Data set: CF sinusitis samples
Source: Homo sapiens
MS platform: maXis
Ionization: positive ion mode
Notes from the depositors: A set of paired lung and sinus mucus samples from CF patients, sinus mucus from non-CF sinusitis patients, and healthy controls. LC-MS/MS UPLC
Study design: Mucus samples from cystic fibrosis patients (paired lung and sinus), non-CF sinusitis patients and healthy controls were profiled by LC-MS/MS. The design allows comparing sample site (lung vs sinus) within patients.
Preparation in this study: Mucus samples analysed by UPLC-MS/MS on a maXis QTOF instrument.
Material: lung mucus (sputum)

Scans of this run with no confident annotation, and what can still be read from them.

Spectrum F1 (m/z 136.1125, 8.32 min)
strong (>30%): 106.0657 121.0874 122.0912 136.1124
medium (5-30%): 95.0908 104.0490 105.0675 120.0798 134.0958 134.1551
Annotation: Ion formula C9H14N+; adduct and structure open. A better scan would help confirm this.

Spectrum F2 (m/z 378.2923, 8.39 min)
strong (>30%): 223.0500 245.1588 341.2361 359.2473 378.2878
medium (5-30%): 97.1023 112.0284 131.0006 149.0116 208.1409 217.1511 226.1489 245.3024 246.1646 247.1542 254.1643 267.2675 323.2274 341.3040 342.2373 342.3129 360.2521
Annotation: No formula scored well. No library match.

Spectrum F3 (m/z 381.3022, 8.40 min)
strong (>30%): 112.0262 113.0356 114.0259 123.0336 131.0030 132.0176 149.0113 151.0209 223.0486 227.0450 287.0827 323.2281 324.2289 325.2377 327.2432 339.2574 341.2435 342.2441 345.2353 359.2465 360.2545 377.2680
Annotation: Tentative composition C21H42NaO4+. Another ion of the same compound would help confirm this. Some main peaks are unassigned, so the spectrum may be mixed.

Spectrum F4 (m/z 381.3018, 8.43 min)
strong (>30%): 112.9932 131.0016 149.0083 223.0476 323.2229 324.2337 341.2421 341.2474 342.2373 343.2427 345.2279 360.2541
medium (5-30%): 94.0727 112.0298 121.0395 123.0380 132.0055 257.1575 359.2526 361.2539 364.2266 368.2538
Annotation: Tentative composition C21H42NaO4+. Another ion of the same compound would help confirm this. Some main peaks are unassigned, so the spectrum may be mixed.

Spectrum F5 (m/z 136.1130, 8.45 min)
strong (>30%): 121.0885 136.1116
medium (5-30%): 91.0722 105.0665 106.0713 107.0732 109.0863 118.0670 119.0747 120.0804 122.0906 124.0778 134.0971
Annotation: Ion formula C9H14N+; adduct and structure open. A better scan would help confirm this. (p = 0.98).
Peak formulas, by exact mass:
- m/z 107.0732 C7H9N+•
- m/z 120.0804 C8H10N+ loss of CH4
- m/z 121.0885 C8H11N+•
- m/z 136.1116 precursor

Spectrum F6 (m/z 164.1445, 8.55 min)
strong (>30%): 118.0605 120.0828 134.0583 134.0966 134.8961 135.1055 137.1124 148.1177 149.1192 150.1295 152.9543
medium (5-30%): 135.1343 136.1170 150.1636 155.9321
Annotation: Likely formula C11H17N ([M+H]+, ion C11H18N+). Some main peaks are unassigned, so the spectrum may be mixed.

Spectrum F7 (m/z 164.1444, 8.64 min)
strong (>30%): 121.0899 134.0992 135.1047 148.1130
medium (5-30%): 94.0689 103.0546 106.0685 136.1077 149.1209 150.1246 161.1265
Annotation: Ion formula C11H18N+; adduct and structure open. A better scan would help confirm this. Some main peaks are unassigned, so the spectrum may be mixed.

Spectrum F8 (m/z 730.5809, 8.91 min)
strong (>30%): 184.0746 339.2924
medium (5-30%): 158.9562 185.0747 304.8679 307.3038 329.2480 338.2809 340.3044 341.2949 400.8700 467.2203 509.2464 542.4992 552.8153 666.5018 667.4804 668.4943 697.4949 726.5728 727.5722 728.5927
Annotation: Ion formula C41H81NO7P+; adduct and structure open.

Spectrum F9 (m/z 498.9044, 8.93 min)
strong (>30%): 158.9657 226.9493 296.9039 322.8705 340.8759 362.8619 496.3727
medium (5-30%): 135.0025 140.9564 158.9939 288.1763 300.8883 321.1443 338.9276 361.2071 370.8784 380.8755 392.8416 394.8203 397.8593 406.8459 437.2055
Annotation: Likely inorganic or metal-containing ion. (p = 0.65)

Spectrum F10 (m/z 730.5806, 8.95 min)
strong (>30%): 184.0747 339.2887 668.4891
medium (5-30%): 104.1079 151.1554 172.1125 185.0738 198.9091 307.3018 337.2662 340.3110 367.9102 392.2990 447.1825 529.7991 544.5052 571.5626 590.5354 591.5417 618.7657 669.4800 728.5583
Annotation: Tentative composition C41H81NO7P+. Class: Glycerophospholipids. (p = 0.82).
Peak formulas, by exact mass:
- m/z 104.1079 C5H14NO+
- m/z 172.1125 C12H14N+
- m/z 184.0747 C5H15NO4P+
- m/z 307.3018 C21H39O+
- m/z 392.2990 C27H38NO+
- m/z 544.5052 C40H64+•

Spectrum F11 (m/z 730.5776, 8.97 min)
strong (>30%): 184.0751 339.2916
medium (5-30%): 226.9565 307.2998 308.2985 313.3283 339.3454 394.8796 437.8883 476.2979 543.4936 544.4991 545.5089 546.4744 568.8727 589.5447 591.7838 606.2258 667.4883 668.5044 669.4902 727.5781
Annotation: Tentative composition C41H81NO7P+.
Peak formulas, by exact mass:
- m/z 184.0751 C5H15NO4P+
- m/z 307.2998 C21H39O+
- m/z 339.2916 C21H39O3+
- m/z 543.4936 C33H68O3P+
- m/z 668.5044 C38H71NO6P+ loss of C3H10O

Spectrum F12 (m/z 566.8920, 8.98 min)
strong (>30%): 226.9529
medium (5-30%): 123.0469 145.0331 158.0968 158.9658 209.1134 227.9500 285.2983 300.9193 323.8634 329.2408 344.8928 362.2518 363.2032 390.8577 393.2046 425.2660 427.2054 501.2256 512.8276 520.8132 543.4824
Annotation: Precursor loses C6H8O6 to 390.8577. No formula scored well. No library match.

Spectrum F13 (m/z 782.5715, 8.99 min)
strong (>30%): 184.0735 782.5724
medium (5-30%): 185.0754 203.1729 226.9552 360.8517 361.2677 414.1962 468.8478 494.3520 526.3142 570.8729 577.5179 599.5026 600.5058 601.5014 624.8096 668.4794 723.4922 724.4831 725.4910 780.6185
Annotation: Tentative composition C42H82NNaO8P+. Class: Glycerophospholipids. (p = 0.85).
Peak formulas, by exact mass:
- m/z 577.5179 C35H70NaO4+
- m/z 599.5026 C37H68NaO4+
- m/z 782.5724 precursor

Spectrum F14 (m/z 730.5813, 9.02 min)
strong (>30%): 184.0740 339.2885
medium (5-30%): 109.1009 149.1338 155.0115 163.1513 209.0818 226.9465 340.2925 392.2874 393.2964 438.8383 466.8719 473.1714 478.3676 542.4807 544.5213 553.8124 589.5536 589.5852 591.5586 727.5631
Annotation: Tentative composition C41H81NO7P+.

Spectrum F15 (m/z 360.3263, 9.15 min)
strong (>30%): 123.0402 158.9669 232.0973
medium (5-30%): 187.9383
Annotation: Ion formula C22H43NNaO+; adduct and structure open. Another ion of the same compound would help confirm this. Some main peaks are unassigned, so the spectrum may be mixed.

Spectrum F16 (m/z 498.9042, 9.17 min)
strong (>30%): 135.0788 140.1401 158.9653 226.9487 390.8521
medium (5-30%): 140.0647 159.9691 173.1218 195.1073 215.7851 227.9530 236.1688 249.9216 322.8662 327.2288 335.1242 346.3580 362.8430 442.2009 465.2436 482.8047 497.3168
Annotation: Likely inorganic or metal-containing ion. A better scan would help confirm this. (p = 0.67)

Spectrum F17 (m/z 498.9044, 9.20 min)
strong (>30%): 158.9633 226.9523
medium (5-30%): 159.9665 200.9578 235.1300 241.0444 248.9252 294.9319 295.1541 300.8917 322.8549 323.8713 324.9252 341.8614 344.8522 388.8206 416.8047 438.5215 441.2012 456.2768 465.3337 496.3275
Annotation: Likely inorganic or metal-containing ion. (p = 0.65)

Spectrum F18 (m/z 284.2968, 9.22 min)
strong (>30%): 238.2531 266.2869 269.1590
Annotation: Likely formula C18H37NO ([M+H]+, ion C18H38NO+). (p = 0.75).
Peak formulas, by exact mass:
- m/z 238.2531 C16H32N+ loss of C2H6O
- m/z 266.2869 C18H36N+ loss of H2O

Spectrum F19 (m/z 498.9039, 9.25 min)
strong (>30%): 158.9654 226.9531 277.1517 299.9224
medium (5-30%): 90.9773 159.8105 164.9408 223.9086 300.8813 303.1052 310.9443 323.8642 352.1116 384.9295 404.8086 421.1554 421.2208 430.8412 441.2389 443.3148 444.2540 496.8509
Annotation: Likely inorganic or metal-containing ion. (p = 0.65)

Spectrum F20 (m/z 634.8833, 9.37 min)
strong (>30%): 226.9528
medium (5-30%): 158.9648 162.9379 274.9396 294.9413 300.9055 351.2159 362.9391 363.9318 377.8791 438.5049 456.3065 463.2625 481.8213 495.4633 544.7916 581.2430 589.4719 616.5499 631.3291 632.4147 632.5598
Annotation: Likely inorganic or metal-containing ion. (p = 0.65)

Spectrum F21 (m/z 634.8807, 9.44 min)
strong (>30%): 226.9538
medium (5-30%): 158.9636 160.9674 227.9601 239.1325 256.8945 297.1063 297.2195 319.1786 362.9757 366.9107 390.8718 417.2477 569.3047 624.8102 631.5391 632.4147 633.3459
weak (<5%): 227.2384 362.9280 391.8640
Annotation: Likely inorganic or metal-containing ion. (p = 0.65)

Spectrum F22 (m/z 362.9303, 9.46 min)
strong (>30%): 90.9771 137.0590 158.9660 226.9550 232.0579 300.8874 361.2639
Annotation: Likely inorganic or metal-containing ion. (p = 0.65)
